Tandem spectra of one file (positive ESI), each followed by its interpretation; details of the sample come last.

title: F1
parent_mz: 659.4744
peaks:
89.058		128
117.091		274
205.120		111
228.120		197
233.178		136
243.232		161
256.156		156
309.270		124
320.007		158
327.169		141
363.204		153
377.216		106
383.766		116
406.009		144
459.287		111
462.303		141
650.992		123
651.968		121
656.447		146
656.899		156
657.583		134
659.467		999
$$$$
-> Tentative composition C34H68NaO10+. This ion alone may not settle the call. Eluted at 8.2 min.

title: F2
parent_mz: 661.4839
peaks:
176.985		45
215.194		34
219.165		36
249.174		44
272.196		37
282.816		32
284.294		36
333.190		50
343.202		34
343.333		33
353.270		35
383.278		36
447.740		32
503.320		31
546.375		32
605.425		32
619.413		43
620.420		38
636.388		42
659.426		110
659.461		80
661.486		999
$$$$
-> Tentative composition C34H70NaO10+. This ion alone may not settle the call. Eluted at 7.9 min.

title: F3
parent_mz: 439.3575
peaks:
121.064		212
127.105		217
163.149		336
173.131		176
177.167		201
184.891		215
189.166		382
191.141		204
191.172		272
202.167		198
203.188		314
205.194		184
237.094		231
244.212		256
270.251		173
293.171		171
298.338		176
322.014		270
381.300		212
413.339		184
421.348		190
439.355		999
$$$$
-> Tentative composition C30H47O2+. Eluted at 8.3 min.

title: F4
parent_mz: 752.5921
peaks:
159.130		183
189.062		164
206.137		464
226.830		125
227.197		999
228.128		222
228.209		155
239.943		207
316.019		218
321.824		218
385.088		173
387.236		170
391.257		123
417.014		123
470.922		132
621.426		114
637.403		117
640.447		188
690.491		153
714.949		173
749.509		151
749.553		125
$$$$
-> Tentative composition C40H82NO11+. A better scan would help confirm this. Some main peaks are unassigned, so the spectrum may be mixed. Eluted at 9.1 min.

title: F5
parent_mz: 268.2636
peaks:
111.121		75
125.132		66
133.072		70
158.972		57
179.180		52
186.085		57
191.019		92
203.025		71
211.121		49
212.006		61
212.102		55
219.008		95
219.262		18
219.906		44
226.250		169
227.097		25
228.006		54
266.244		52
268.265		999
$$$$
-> Tentative composition C17H34NO+. A better scan would help confirm this. Eluted at 9.9 min.

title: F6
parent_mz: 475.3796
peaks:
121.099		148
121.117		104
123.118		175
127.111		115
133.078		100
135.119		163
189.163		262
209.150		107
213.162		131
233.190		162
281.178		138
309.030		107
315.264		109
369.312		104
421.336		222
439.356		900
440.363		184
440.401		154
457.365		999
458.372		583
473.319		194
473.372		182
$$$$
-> Tentative composition C30H51O4+. Estimated probability 0.87. Eluted at 7.4 min.
Fragment ions: 121.099 = C9H13+; 123.118 = C9H15+; 127.111 = C8H15O+; 189.163 = C14H21+; 213.162 = C16H21+; 233.190 = C16H25O+; 281.178 = C16H25O4+; 369.312 = C26H41O+; 439.356 = C30H47O2+ (loss of 2 H2O); 457.365 = C30H49O3+ (loss of H2O)

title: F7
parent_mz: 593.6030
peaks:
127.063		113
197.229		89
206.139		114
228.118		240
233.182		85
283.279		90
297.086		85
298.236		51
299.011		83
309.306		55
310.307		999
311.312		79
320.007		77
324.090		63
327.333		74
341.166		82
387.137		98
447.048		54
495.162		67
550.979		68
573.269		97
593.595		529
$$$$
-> Tentative composition C38H77N2O2+. A better scan would help confirm this. Estimated probability 0.73. Eluted at 9.3 min.
Fragment ions: 310.307 = C20H40NO+; 327.333 = C20H43N2O+; 593.595 = C38H77N2O2+ precursor
Ranked candidates for C38H76N2O2 [M+H]+: CCCCCCCCCCCCCCCCCC(=O)NCCNC(=O)CCCCCCCCCCCCCCCCC: 27%; CC(C)CCCCCCCCCCCCCCC(=O)NCCNC(=O)CCCCCCCCCCCCCCC(C)C: 4%; something else: 69%

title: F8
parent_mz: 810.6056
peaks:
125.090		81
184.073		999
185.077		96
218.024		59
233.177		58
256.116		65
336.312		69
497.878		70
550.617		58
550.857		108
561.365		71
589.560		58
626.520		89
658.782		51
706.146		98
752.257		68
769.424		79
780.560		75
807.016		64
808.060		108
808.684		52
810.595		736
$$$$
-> A weak lead: PC 38:4, C46H84NO8P, [M+H]+. A better scan would help confirm this. Estimated probability 0.67. Eluted at 8.5 min.
Fragment ions: 256.116 = C12H18NO5+; 589.560 = C39H73O3+; 780.560 = C44H79NO8P+ (loss of C2H6); 810.595 = C46H85NO8P+ precursor

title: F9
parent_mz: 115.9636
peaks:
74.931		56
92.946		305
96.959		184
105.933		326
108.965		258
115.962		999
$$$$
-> Reads as inorganic or metal-containing ion. A better scan would help confirm this. Estimated probability 0.73. Eluted at 10.0 min.

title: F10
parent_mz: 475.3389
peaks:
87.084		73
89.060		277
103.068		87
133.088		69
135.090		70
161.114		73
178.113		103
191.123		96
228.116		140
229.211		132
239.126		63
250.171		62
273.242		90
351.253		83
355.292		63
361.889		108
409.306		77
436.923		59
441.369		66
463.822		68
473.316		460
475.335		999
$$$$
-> Ion formula C27H48NaO5+; adduct and structure open. This ion alone may not settle the call. Eluted at 7.8 min.

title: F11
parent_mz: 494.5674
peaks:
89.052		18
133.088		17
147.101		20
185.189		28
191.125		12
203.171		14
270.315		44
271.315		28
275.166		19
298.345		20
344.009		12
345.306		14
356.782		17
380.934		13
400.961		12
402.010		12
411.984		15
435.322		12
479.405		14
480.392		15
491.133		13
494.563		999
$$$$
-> Tentative composition C34H72N+. A better scan would help confirm this. Eluted at 7.5 min.

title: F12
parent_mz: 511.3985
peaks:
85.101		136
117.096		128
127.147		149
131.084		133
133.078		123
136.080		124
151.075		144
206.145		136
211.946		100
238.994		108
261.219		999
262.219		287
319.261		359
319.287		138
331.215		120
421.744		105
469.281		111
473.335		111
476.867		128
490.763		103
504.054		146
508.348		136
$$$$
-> By mass alone: 127.147 C9H19+, 85.101 C6H13+. No confident formula. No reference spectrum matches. Eluted at 8.0 min.

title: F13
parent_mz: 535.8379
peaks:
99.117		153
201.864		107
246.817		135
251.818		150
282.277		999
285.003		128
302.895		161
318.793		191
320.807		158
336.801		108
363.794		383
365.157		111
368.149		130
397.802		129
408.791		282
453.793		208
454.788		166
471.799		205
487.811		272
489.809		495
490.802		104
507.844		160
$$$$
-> Losses from the precursor: CO to 507.844. By mass alone: 99.117 C7H15+. No confident formula. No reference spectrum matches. Eluted at 9.4 min.

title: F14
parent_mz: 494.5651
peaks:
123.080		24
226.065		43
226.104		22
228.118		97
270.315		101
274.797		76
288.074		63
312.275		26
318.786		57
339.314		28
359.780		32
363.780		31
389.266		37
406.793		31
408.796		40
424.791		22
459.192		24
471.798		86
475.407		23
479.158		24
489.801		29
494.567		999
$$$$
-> Tentative composition C34H72N+. Eluted at 9.0 min.

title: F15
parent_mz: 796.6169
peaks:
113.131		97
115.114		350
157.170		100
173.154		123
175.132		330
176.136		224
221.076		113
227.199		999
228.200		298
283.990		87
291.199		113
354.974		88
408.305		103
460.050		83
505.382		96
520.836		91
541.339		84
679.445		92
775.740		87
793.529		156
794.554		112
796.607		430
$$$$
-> By mass alone: 157.170 C9H21N2+, 113.131 C8H17+. No confident formula. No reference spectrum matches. Eluted at 9.0 min.

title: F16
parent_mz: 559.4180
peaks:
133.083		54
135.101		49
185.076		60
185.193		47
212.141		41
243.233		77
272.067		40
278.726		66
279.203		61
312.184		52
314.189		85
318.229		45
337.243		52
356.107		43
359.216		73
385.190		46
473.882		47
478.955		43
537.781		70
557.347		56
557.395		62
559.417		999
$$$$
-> Ion formula C29H60NaO8+; adduct and structure open. This ion alone may not settle the call. Eluted at 7.7 min.

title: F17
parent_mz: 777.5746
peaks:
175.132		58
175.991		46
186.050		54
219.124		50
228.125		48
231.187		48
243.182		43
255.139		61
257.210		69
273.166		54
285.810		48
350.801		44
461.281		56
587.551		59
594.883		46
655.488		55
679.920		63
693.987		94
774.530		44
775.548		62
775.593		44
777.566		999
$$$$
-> Tentative composition C40H82NaO12+. This ion alone may not settle the call. Eluted at 8.5 min.

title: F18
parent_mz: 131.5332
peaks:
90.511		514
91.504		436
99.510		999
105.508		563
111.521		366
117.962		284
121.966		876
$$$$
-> Reads as inorganic or metal-containing ion. A better scan would help confirm this. Estimated probability 0.73. Eluted at 9.6 min.

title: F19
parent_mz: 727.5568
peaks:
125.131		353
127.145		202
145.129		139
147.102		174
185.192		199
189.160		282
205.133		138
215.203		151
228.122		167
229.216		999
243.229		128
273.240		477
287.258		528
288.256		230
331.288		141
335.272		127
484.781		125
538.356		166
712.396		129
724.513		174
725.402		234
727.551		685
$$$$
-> By mass alone: 125.131 C9H17+. No confident formula. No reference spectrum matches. Eluted at 7.2 min.

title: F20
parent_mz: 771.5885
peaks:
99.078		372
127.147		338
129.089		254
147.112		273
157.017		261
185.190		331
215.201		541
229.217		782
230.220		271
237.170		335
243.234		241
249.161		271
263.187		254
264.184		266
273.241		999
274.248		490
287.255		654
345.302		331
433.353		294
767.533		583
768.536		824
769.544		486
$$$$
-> By mass alone: 127.147 C9H19+. No confident formula. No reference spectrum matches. Eluted at 7.1 min.

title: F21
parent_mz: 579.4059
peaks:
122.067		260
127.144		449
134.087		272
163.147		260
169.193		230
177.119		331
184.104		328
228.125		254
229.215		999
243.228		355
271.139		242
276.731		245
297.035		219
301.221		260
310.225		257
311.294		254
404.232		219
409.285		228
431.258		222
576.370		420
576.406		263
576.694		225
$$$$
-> By mass alone: 169.193 C12H25+. No confident formula. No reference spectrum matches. Eluted at 7.8 min.

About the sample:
Organism: Homo sapiens
Instrument: maXis
Preparation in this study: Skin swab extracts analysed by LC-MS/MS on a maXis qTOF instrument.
Sample metadata: material: skin swab extract
Study: skin swabs
Tags: skin swabs, lesions
